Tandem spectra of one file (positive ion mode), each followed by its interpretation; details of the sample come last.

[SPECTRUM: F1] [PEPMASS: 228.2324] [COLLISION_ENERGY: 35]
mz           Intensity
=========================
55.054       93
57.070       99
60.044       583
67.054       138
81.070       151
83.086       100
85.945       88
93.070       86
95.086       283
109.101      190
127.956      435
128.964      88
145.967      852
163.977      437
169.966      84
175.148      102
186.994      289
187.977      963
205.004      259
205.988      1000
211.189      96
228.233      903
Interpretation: Tentative composition C14H30NO+. The call may need more than this one scan. Much of the strong signal is not assigned to this ion. The spectrum may be mixed. Eluted at 14.4 min.

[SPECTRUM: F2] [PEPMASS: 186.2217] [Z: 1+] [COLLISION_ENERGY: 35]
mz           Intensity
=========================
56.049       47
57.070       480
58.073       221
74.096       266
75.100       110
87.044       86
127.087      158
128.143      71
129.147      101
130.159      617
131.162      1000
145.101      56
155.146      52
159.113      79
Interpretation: Ion formula C12H28N+; adduct and structure open. Much of the strong signal is not assigned to this ion. Eluted at 14.4 min.

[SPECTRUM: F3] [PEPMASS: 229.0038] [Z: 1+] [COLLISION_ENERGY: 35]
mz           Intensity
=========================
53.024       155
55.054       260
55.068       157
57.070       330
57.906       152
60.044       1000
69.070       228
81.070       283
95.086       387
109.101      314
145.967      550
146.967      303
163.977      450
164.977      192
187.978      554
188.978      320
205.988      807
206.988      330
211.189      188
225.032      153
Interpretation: Likely inorganic or metal-containing ion. This scan alone may not settle the call. Confidence 0.78. Eluted at 14.4 min.

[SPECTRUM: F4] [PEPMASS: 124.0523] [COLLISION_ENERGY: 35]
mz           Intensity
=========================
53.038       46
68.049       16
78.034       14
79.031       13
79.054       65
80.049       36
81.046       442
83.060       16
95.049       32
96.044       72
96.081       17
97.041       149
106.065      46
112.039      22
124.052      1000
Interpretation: Mass differences fit HCN to 97.041, HNCO to 81.046. Low-mass fragments fit 96.044 C5H6NO+, 95.049 C6H7O+, 80.049 C5H6N+, 79.054 C6H7+, 53.038 C4H5+. Tentative formulas, best first: C3H11NO2P+ 0.09. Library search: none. The spectrum may be mixed. Eluted at 14.4 min.

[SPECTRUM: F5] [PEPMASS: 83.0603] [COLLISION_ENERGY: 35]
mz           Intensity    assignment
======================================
55.054       22
56.049       122          C3H6N+
73.876       15
83.060       1000         C4H7N2+ (precursor)
Interpretation: Likely formula C4H6N2 ([M+H]+, ion C4H7N2+). Confidence 0.85. Eluted at 14.4 min.
Ranked candidates for C4H6N2 [M+H]+: Fomepizole, Cc1cn[nH]c1 17%; 1-Methylimidazole, Cn1ccnc1 8%; 2-Methylimidazole, Cc1ncc[nH]1 7%; none of these 68%

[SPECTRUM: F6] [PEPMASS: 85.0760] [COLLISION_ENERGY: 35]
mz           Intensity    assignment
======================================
58.065       57           C3H8N+
68.049       255          C4H6N+
79.878       48
85.076       1000         C4H9N2+ (precursor)
Interpretation: Likely formula C4H8N2 ([M+H]+, ion C4H9N2+). Confidence 0.74. Eluted at 14.4 min.

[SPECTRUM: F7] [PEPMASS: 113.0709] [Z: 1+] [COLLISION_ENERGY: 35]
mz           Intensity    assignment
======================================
56.049       606          C3H6N+
58.065       296          C3H8N+
59.049       74           C3H7O+
63.897       81
67.054       120
68.049       107          C4H6N+
69.045       446          C3H5N2+
70.065       467          C4H8N+
71.060       142          C3H7N2+
72.044       78           C3H6NO+
84.068       158
84.081       610
85.076       196          C4H9N2+
86.060       589          C4H8NO+
87.050       81
95.024       95
95.060       227          C5H7N2+
113.071      1000         C5H9N2O+ (precursor)
Interpretation: Ion formula C5H9N2O+; adduct and structure open. Confidence 0.99. The spectrum may be mixed. Eluted at 14.4 min.
Ranked candidates for C5H8N2O [M+H]+: morpholine-4-carbonitrile, N#CN1CCOCC1 5%; OCCn1ccnc1 5%; none of these 90%

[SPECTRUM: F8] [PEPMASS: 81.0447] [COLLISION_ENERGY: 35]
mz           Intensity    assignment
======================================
53.039       121
54.034       1000         C3H4N+
58.954       79
62.089       105
79.054       222
81.045       385          C4H5N2+ (precursor)
Interpretation: Likely formula C4H4N2 ([M+H]+, ion C4H5N2+). Confidence 0.90. Eluted at 14.4 min.
Ranked candidates for C4H4N2 [M+H]+: Pyridazine, c1ccnnc1 41%; Pyrimidine, c1cncnc1 9%; Pyrazine, c1cnccn1 7%; none of these 43%

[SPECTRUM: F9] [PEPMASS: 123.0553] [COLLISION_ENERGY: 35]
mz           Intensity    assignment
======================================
53.039       67           C4H5+
55.054       42           C4H7+
67.054       81           C5H7+
77.038       26
78.034       33           C5H4N+
79.054       113
80.049       469          C5H6N+
80.057       79
81.070       146
91.054       19
93.070       35
95.049       50
95.060       19           C5H7N2+
95.086       71
96.044       142          C5H6NO+
105.045      22           C6H5N2+
105.070      25
107.049      20
107.068      22
108.057      51
108.076      39
123.055      1000         C6H7N2O+ (precursor)
Interpretation: [M+H]+ of C6H6N2O; best candidate, uncertain: Nicotinamide, NC(=O)c1cccnc1. Confidence 0.52. The spectrum may be mixed. Eluted at 14.4 min.
Ranked candidates for C6H6N2O [M+H]+: Nicotinamide, NC(=O)c1cccnc1 52%; none of these 48%

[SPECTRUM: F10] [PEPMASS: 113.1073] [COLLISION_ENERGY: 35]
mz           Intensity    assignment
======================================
54.034       13           C3H4N+
56.049       36           C3H6N+
58.065       25           C3H8N+
59.049       6
68.049       14           C4H6N+
69.045       18           C3H5N2+
69.070       6            C5H9+
70.065       34           C4H8N+
71.060       8            C3H7N2+
83.060       54           C4H7N2+
84.068       11
84.081       43           C5H10N+
85.076       10           C4H9N2+
86.060       43
95.060       15
96.044       6
96.081       12           C6H10N+
98.084       9
113.107      1000         C6H13N2+ (precursor)
Interpretation: Tentatively 1,4-Diazabicyclo[2.2.2]octane, C1CN2CCN1CC2 or a related isomer (C6H12N2, [M+H]+). Confidence 0.55. Eluted at 14.4 min.
Ranked candidates for C6H12N2 [M+H]+: 1,4-Diazabicyclo[2.2.2]octane, C1CN2CCN1CC2 40%; none of these 60%

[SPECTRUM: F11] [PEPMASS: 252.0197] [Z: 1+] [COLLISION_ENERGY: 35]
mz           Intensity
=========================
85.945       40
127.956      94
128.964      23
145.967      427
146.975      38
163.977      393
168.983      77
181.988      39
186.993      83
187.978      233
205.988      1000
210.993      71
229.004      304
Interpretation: Likely inorganic or metal-containing ion. Confidence 0.80. Eluted at 14.4 min.

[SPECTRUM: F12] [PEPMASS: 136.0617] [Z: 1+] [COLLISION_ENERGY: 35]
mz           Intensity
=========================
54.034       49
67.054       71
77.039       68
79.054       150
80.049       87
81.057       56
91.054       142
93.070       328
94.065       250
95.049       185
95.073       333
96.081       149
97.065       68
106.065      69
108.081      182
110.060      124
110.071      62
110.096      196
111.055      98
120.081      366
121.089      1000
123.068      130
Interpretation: Ion formula C5H6N5+; adduct and structure open. This scan alone may not settle the call. Much of the strong signal is not assigned to this ion. Eluted at 14.5 min.

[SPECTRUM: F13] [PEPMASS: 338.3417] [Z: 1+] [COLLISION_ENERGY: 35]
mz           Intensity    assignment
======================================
69.070       413          C5H9+
71.085       100          C5H11+
81.070       256          C6H9+
83.085       305          C6H11+
95.085       312          C7H11+
97.065       151          C6H9O+
97.101       189          C7H13+
100.076      103          C5H10NO+
109.101      194          C8H13+
111.080      146          C7H11O+
111.117      119          C8H15+
114.091      139          C6H12NO+
121.101      200          C9H13+
123.081      105          C8H11O+
123.117      105          C9H15+
135.117      184          C10H15+
149.133      144          C11H17+
182.081      137
253.105      181
303.306      249
321.316      292          C22H41O+
338.343      1000         C22H44NO+ (precursor)
Interpretation: Likely formula C22H43NO ([M+H]+, ion C22H44NO+). Likely class: Fatty Acyls. Confidence 0.91. Eluted at 14.5 min.

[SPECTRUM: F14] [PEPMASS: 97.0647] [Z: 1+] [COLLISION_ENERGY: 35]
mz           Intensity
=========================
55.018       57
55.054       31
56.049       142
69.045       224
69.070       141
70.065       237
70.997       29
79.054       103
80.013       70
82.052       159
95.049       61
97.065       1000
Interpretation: Mass differences fit H2O to 79.054, CO to 69.070. Low-mass fragments fit 95.049 C6H7O+, 79.054 C6H7+, 69.070 C5H9+, 69.045 C3H5N2+, 56.049 C3H6N+, 55.054 C4H7+, 55.018 C3H3O+. No formula scored well. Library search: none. The spectrum may be mixed. Eluted at 14.5 min.

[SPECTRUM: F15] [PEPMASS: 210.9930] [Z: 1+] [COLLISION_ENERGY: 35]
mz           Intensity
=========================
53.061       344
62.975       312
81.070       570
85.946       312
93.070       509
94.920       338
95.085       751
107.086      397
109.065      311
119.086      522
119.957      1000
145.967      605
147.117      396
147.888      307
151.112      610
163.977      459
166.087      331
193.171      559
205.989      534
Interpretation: Likely inorganic or metal-containing ion. This scan alone may not settle the call. Confidence 0.78. Eluted at 14.5 min.

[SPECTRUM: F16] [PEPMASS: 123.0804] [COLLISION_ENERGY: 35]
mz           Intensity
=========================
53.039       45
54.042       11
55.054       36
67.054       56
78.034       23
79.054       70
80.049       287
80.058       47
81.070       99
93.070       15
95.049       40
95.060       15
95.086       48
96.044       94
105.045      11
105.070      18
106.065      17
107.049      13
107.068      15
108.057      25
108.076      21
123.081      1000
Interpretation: Likely formula C8H10O ([M+H]+, ion C8H11O+). The spectrum may be mixed. Eluted at 14.5 min.

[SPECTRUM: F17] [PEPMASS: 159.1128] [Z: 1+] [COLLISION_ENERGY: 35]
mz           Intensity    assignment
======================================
56.050       32
70.065       126          C4H8N+
72.044       38
73.029       23
84.081       49           C5H10N+
87.092       22
88.076       160          C4H10NO+
91.054       32
98.060       44           C5H8NO+
105.070      20
113.107      43           C6H13N2+
114.055      23
116.071      22
117.070      28
129.070      59
129.102      28
131.086      33
131.118      1000         C6H15N2O+
141.066      30
144.094      39
159.113      189          C7H15N2O2+ (precursor)
Interpretation: Likely 4-(2-hydroxyethyl)piperazine-1-carbaldehyde, O=CN1CCN(CCO)CC1 (C7H14N2O2, [M+H]+). Likely class: Diazinanes. Confidence 0.73. Eluted at 14.5 min.
Ranked candidates for C7H14N2O2 [M+H]+: 4-(2-hydroxyethyl)piperazine-1-carbaldehyde, O=CN1CCN(CCO)CC1 73%; 1-(2-hydroxyethyl)-3-methylpiperazin-2-one, CC1NCCN(CCO)C1=O 3%; none of these 24%

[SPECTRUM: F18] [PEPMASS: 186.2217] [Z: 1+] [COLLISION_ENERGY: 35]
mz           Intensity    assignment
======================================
57.070       496          C4H9+
58.073       138
73.028       57
74.096       247          C4H12N+
75.100       57
81.109       36
87.044       77
89.910       38
127.087      86
129.147      61
130.159      458          C8H20N+
131.162      1000
159.113      56
Interpretation: Ion formula C12H28N+; adduct and structure open. Confidence 1.00. Eluted at 14.5 min.

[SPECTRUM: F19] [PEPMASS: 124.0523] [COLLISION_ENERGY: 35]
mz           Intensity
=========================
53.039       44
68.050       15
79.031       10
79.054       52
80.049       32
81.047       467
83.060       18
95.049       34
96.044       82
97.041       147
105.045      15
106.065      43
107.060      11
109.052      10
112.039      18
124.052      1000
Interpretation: Mass differences fit HCN to 97.041, HNCO to 81.047. Low-mass fragments fit 96.044 C5H6NO+, 95.049 C6H7O+, 80.049 C5H6N+, 79.054 C6H7+, 53.039 C4H5+. Tentative formulas, best first: C3H11NO2P+ 0.10. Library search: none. The spectrum may be mixed. Eluted at 14.5 min.

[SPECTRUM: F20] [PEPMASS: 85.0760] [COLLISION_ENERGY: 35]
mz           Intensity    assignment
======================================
65.024       161
68.049       630          C4H6N+
85.076       1000         C4H9N2+ (precursor)
Interpretation: Ion formula C4H9N2+; adduct and structure open. This scan alone may not settle the call. Confidence 0.98. Eluted at 14.5 min.
Ranked candidates for C4H8N2 [M+H]+: 4-aminobutanenitrile, N#CCCCN 20%; 3,4-dihydro-2H-pyrrol-5-amine, NC1=NCCC1 4%; none of these 76%

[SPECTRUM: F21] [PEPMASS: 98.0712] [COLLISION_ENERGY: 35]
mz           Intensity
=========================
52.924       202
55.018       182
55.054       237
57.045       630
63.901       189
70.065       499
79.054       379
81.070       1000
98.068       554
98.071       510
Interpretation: Ion formula C4H8N3+; adduct and structure open. Eluted at 14.5 min.

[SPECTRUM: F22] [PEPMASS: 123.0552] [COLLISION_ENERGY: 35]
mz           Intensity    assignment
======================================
53.039       61           C4H5+
55.054       54           C4H7+
65.038       21           C5H5+
67.054       98           C5H7+
77.039       27
78.034       40           C5H4N+
79.054       116
80.049       471          C5H6N+
80.058       74
81.070       136
82.073       25
93.070       19
95.049       60
95.086       59
96.044       139          C5H6NO+
105.070      27
106.029      21           C6H4NO+
107.049      19
107.069      28
108.057      59
108.076      39
123.056      1000         C6H7N2O+ (precursor)
Interpretation: [M+H]+ of C6H6N2O; best candidate, uncertain: Nicotinamide, NC(=O)c1cccnc1. Confidence 0.51. The spectrum may be mixed. Eluted at 14.5 min.
Ranked candidates for C6H6N2O [M+H]+: Nicotinamide, NC(=O)c1cccnc1 51%; none of these 49%

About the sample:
Sample origin: Homo sapiens
Acquired on: Thermo Orbitrap Fusion Lumos Tribrid
This injection: material: pre-infusion CD19 CAR-T cells; clinical group: leukemia; method: HILIC positive mode; sample source: CAR-T cells; outcome: Short term responders
Study: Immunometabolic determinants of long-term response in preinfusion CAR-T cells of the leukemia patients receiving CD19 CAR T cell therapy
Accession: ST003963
